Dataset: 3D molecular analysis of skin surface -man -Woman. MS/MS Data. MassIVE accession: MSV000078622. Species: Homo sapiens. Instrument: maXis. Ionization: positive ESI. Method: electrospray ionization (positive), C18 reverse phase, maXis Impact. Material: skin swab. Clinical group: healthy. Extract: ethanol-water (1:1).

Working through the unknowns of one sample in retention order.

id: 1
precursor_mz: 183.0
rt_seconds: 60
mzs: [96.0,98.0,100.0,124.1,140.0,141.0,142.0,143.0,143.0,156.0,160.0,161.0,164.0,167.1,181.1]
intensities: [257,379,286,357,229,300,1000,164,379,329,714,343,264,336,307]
Likely inorganic or metal-containing ion. Estimated probability 0.65.

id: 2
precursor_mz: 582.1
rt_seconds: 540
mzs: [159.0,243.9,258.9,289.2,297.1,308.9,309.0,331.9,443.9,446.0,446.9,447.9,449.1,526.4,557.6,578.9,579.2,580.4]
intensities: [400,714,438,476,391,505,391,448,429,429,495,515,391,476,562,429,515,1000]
Likely inorganic or metal-containing ion. Estimated probability 0.65.

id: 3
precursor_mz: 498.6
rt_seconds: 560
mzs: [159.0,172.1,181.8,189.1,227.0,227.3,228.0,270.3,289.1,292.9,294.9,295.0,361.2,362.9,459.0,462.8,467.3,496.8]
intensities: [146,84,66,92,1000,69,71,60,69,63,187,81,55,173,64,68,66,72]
Likely inorganic or metal-containing ion. Estimated probability 0.65.

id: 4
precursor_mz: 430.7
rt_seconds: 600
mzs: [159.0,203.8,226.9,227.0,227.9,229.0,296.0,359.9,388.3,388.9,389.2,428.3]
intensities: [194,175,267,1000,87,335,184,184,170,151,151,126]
Likely inorganic or metal-containing ion. Estimated probability 0.65.

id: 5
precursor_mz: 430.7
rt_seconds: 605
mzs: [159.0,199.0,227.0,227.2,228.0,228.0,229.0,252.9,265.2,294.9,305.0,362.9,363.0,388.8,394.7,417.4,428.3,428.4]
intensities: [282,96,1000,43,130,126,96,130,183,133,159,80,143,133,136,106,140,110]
Likely inorganic or metal-containing ion. Estimated probability 0.65.
